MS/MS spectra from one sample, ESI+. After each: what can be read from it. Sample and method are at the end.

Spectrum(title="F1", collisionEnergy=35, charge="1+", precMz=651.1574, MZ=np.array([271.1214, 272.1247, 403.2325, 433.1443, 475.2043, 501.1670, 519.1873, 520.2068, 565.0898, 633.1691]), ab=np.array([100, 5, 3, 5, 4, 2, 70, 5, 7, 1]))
Tentative formulas, best first: C24H38NaO15P2+ (97% of fragment height). Observed at 52.3 min.

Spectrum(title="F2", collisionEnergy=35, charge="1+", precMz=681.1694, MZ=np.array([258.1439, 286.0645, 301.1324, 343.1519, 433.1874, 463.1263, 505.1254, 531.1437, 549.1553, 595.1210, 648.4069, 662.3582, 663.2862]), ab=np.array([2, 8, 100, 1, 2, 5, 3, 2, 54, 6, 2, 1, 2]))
Tentative formulas, best first: C34H30N2NaO12+ (89% of fragment height). Observed at 52.3 min.

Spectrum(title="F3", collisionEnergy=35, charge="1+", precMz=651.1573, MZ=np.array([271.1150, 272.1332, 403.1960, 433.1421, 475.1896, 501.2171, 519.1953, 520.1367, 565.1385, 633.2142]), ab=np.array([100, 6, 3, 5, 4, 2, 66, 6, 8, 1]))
Not annotated. Observed at 52.4 min.

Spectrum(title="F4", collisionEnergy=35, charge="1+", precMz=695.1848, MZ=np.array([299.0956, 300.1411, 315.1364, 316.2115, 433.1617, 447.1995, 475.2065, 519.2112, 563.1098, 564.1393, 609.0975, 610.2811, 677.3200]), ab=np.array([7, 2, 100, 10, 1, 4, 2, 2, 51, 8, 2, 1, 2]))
Tentative formulas, best first: C30H36N2O15P+ (90% of fragment height). Observed at 52.4 min.

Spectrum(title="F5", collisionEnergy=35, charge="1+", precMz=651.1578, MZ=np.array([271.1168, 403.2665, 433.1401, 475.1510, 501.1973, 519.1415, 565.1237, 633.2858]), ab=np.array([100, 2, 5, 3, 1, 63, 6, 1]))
Tentative formulas, best first: C28H32N2O14P+ (91% of fragment height). Observed at 52.6 min.

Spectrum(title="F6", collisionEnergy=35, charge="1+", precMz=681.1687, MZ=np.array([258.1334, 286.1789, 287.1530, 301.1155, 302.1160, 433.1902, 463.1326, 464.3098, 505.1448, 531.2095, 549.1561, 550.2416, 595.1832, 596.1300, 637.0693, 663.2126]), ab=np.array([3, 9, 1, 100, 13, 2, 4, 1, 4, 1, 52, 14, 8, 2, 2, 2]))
Tentative formulas, best first: C34H30N2NaO12+ (81% of fragment height). Observed at 53.3 min.

Spectrum(title="F7", collisionEnergy=35, charge="1+", precMz=651.1570, MZ=np.array([271.0972, 403.2124, 433.1299, 475.2661, 501.2775, 519.1901, 565.1641, 633.3111]), ab=np.array([100, 2, 5, 3, 2, 64, 6, 1]), assignment=["C16H15O4+", "", "C25H21O7+", "", "", "", "", ""])
Ion formula C29H31O17+; adduct and structure open. This scan alone may not settle the call. (p = 0.97). Observed at 53.4 min.

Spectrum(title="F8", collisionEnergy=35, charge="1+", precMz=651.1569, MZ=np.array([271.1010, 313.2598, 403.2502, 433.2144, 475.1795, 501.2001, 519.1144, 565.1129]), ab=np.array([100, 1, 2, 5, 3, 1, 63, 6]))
Ion formula C29H31O17+; adduct and structure open. This scan alone may not settle the call. Observed at 53.5 min.

Spectrum(title="F9", collisionEnergy=35, charge="1+", precMz=651.1572, MZ=np.array([271.1032, 272.1454, 403.1838, 433.1227, 434.1390, 475.1550, 501.2401, 519.1531, 520.2062, 565.0598, 566.2796, 607.1385, 633.2571]), ab=np.array([100, 12, 2, 5, 1, 4, 1, 68, 15, 7, 1, 1, 1]), assignment=["C9H19O9+", "", "", "", "", "", "", "", "", "", "", "", ""])
Ion formula C29H31O17+; adduct and structure open. This scan alone may not settle the call. (p = 0.95). Observed at 53.6 min.

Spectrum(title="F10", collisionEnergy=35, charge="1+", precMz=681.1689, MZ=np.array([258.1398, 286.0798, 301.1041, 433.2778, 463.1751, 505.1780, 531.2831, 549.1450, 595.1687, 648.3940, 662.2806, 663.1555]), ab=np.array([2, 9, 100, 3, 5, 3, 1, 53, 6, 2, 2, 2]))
Tentative formulas, best first: C36H29N2O12+ (81% of fragment height). Observed at 53.6 min.

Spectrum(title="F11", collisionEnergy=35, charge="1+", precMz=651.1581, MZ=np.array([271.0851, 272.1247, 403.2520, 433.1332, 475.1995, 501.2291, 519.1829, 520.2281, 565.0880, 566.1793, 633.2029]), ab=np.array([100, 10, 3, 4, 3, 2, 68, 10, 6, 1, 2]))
Ion formula C29H31O17+; adduct and structure open. This scan alone may not settle the call. Some main peaks are unassigned, so the spectrum may be mixed. Observed at 53.6 min.

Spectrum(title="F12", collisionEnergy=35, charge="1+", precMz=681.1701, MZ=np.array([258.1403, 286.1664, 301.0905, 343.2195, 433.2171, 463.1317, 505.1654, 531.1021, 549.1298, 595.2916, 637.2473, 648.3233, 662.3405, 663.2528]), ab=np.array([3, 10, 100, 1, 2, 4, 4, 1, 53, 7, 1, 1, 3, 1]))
Tentative formulas, best first: C22H34N4NaO19+ (80% of fragment height). Neutral losses: C5H8O4 to 549.1298. Observed at 53.6 min.

Spectrum(title="F13", collisionEnergy=35, charge="1+", precMz=651.1581, MZ=np.array([271.1032, 272.2066, 403.2359, 433.0890, 434.1756, 475.1620, 501.2650, 519.1601, 520.1252, 565.1280, 566.2273, 607.3013, 633.1459]), ab=np.array([100, 13, 2, 5, 1, 3, 1, 66, 16, 7, 1, 1, 1]), assignment=["C9H19O9+", "", "", "", "", "", "", "", "", "", "", "", ""])
Best ion formula, uncertain: C29H31O17+. This scan alone may not settle the call. (p = 0.86). Observed at 53.7 min.

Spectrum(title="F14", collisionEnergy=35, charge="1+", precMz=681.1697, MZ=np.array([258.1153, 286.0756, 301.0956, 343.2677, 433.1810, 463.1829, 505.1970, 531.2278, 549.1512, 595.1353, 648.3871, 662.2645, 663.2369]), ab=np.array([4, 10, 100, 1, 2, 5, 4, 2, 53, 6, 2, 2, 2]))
Tentative formulas, best first: C34H30N2NaO12+ (83% of fragment height). Observed at 53.7 min.

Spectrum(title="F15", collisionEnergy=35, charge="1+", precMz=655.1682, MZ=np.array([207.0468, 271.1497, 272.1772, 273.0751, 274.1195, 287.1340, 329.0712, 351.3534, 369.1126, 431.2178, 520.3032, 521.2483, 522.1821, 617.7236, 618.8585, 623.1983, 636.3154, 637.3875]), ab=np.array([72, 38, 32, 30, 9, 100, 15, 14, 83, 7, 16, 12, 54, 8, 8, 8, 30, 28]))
Tentative formulas, best first: C36H28N2NaO9+ (61% of fragment height). Observed at 53.9 min.

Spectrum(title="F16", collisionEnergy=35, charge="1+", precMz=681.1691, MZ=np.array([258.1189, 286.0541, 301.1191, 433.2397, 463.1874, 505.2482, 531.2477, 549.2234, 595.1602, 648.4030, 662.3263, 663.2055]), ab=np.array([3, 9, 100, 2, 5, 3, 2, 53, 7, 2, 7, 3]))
Best ion formula, uncertain: C30H33O18+. This scan alone may not settle the call. Some main peaks are unassigned, so the spectrum may be mixed. Observed at 54.1 min.

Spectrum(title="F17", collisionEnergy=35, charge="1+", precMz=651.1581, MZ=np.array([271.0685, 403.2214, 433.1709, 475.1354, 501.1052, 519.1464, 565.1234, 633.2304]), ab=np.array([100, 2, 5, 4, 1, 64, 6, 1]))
Tentative formulas, best first: C28H32N2O14P+ (96% of fragment height). Observed at 54.4 min.

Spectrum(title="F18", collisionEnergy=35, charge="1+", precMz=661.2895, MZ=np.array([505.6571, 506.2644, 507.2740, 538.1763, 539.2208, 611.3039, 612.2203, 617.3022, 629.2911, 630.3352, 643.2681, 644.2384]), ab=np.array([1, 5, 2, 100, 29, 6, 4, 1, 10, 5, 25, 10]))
Not annotated. Observed at 54.4 min.

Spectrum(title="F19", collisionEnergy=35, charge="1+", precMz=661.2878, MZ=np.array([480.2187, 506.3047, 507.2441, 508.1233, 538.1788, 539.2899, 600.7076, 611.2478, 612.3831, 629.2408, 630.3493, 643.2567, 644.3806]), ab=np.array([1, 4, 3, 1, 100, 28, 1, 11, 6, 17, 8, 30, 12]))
Unassigned. Observed at 54.4 min.

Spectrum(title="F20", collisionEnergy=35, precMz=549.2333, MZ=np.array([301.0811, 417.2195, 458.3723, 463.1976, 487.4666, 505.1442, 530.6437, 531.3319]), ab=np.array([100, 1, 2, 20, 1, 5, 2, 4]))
Tentative formulas, best first: C32H38ClN2O2S+ (66% of fragment height). Observed at 54.7 min.

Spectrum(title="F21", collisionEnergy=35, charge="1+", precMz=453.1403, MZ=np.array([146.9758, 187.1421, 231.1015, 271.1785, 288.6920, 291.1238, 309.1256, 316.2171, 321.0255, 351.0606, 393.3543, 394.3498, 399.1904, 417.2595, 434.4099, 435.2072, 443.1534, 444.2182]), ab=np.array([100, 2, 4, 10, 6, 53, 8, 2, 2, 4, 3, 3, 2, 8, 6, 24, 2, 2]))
Tentative formulas, best first: C13H31N2O11P2+ (55% of fragment height). Observed at 54.8 min.

Spectrum(title="F22", collisionEnergy=35, charge="1+", precMz=651.1586, MZ=np.array([271.1169, 272.1990, 403.1801, 433.1647, 434.1760, 475.1924, 501.1691, 519.1340, 520.2278, 565.1011, 566.1824, 607.2296, 633.1774]), ab=np.array([100, 14, 2, 4, 1, 3, 1, 62, 15, 6, 1, 1, 1]), assignment=["C13H19O6+", "", "", "C26H25O6+", "", "", "", "C21H27O15+", "", "", "", "", ""])
Ion formula C29H31O17+; adduct and structure open. This scan alone may not settle the call. (p = 0.93). Observed at 55.2 min.

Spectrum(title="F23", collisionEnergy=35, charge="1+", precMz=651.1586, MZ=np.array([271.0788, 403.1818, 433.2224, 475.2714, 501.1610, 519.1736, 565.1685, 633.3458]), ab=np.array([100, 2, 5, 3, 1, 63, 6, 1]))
Ion formula C29H31O17+; adduct and structure open. This scan alone may not settle the call. Observed at 55.2 min.

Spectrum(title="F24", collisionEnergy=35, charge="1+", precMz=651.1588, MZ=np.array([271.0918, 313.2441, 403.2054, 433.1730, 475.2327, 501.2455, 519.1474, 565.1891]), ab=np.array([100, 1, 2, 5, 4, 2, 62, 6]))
Best ion formula, uncertain: C29H31O17+. This scan alone may not settle the call. Some main peaks are unassigned, so the spectrum may be mixed. Observed at 55.2 min.

Spectrum(title="F25", collisionEnergy=35, charge="1+", precMz=651.1588, MZ=np.array([271.1107, 272.1161, 403.2581, 433.1514, 434.2511, 475.1978, 501.2518, 519.2166, 520.1876, 565.1049, 566.1942, 633.2772]), ab=np.array([100, 15, 3, 5, 1, 3, 2, 68, 14, 7, 2, 1]), assignment=["C20H15O+", "", "", "C22H25O9+", "", "", "", "", "", "", "", ""])
Best ion formula, uncertain: C29H31O17+. This scan alone may not settle the call. (p = 0.87). Observed at 55.2 min.

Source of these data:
Listed for the study as a whole: Petroselinum crispum, blank sample
Mass spectrometer: LTQ-FT (Thermo Fisher Scientific)
Sample: tissue: shoot; treatment: cultivation shelf grown, 34S labeled; organism: Petroselinum crispum; cultivar: Paramount
Study: LC-MS analysis of parsley
Repository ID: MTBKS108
